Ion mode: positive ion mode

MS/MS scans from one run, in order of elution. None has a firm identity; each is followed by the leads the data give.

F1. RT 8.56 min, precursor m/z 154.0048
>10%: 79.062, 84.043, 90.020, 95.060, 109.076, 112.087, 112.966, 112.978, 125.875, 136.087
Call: No formula scored well. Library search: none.

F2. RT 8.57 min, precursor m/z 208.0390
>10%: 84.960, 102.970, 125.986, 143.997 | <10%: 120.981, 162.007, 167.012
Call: Likely calcium adduct ion: CaC7H10N3O2+.

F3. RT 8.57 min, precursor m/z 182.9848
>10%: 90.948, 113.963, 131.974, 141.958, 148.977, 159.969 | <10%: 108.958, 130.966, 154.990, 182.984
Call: Likely iron adduct ion: FeC5H7N2O2+.

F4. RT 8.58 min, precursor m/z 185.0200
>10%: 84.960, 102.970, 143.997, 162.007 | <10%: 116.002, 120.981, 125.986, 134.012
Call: Likely inorganic or metal-containing ion.

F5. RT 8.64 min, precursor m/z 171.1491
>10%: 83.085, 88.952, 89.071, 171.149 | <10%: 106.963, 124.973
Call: Ion C9H19N2O+, likely [M+H]+ of C9H18N2O; structure open.
Annotated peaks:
- 83.085 C6H11+
- 89.071 C3H9N2O+
- 171.149 precursor

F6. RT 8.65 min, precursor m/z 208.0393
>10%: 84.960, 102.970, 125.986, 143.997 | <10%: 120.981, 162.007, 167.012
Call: Likely calcium adduct ion: CaC7H10N3O2+.

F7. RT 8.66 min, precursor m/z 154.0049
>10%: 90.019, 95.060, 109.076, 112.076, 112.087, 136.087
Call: No formula scored well. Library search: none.

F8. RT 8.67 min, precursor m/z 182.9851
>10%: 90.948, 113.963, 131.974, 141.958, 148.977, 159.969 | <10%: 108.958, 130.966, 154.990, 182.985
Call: Likely inorganic or metal-containing ion.

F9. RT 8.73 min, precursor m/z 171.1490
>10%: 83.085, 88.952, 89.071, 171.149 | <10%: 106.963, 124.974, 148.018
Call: Ion C9H19N2O+, likely [M+H]+ of C9H18N2O; structure open.
Annotated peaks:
- 83.085 C6H11+
- 89.071 C3H9N2O+
- 171.149 precursor

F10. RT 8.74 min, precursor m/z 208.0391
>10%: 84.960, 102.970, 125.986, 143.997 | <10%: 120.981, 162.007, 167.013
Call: Likely calcium adduct ion: CaC7H10N3O2+.

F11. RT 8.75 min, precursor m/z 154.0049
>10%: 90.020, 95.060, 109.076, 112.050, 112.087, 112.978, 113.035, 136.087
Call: No formula scored well. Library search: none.

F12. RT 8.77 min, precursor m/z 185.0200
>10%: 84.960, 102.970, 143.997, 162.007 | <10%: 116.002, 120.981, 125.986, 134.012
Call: Likely inorganic or metal-containing ion.

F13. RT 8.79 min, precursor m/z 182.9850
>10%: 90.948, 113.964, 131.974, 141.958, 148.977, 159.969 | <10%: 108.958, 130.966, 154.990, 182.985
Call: Likely iron adduct ion: FeC5H7N2O2+.

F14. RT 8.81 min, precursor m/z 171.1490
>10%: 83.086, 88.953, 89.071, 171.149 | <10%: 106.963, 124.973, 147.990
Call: Ion C9H19N2O+, likely [M+H]+ of C9H18N2O; structure open.
Annotated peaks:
- 83.086 C6H11+
- 89.071 C3H9N2O+
- 171.149 precursor

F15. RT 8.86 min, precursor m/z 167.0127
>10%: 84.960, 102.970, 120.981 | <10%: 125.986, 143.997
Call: Likely inorganic or metal-containing ion.

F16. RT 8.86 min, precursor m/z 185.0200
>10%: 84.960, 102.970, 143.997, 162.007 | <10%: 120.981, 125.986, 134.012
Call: Likely inorganic or metal-containing ion.

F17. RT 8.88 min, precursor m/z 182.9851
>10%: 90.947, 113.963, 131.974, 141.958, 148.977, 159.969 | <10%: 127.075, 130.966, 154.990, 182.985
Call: Likely inorganic or metal-containing ion.

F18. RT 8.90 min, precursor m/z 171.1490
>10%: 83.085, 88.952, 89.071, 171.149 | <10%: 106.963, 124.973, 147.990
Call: Ion C9H19N2O+, likely [M+H]+ of C9H18N2O; structure open.
Annotated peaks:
- 83.085 C6H11+
- 89.071 C3H9N2O+
- 171.149 precursor

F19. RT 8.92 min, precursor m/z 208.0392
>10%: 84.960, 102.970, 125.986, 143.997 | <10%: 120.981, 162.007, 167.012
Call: Likely calcium adduct ion: CaC7H10N3O2+.

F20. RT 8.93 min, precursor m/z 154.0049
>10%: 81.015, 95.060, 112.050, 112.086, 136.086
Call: No formula scored well. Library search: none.

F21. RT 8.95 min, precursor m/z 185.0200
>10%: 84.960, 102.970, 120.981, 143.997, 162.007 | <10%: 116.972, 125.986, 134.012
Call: Likely inorganic or metal-containing ion.

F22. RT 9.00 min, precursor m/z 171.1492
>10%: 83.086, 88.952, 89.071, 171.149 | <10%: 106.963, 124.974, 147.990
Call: Ion C9H19N2O+, likely [M+H]+ of C9H18N2O; structure open.
Annotated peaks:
- 83.086 C6H11+
- 89.071 C3H9N2O+
- 171.149 precursor

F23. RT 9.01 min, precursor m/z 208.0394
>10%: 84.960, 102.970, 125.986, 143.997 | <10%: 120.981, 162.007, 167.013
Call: Likely calcium adduct ion: CaC7H10N3O2+.

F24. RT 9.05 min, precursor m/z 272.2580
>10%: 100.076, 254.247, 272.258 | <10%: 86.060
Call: Ion C16H34NO2+, likely [M+H]+ of C16H33NO2; structure open.
Structure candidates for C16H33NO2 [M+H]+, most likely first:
- CCCCCCCCCCCCN1CCOC(O)C1 (in silico), p=0.11
- none of these, p=0.89
Annotated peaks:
- 86.060 C4H8NO+
- 100.076 C5H10NO+
- 254.247 C16H32NO+
- 272.258 precursor

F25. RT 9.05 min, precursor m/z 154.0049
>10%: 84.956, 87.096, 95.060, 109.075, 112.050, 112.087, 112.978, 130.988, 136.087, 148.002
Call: No formula scored well. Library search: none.

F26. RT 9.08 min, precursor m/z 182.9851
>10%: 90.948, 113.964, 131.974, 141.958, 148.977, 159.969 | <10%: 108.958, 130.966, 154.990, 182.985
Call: Likely inorganic or metal-containing ion.

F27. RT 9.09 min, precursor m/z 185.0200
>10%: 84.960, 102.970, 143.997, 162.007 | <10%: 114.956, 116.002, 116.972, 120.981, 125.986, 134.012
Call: Likely inorganic or metal-containing ion.

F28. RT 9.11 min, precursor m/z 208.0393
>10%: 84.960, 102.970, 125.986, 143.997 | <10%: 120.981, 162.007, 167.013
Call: Likely calcium adduct ion: CaC7H10N3O2+.

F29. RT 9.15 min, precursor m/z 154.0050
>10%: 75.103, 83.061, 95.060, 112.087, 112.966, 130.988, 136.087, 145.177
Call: No formula scored well. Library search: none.

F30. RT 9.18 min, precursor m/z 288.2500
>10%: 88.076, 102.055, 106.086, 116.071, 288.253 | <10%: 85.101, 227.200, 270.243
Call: By mass alone: 88.076 C4H10NO+. No formula scored well. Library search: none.

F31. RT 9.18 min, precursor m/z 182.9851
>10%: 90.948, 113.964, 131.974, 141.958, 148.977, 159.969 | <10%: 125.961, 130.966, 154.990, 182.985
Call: Likely iron adduct ion: FeC5H7N2O2+.

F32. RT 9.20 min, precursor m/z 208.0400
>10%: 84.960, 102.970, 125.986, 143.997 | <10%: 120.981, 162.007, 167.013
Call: Likely calcium adduct ion: CaC7H10N3O2+.

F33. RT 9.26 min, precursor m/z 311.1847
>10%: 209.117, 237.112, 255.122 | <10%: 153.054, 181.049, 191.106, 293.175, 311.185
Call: Tentative composition C17H27O5+.
Annotated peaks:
- 153.054 C8H9O3+
- 181.049 C9H9O4+
- 191.106 C12H15O2+
- 209.117 C12H17O3+
- 237.112 C13H17O4+
- 255.122 C13H19O5+
- 293.175 C17H25O4+
- 311.185 precursor

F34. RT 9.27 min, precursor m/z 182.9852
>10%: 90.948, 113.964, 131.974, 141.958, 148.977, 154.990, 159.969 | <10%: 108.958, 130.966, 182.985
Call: Likely iron adduct ion: FeC5H7N2O2+.
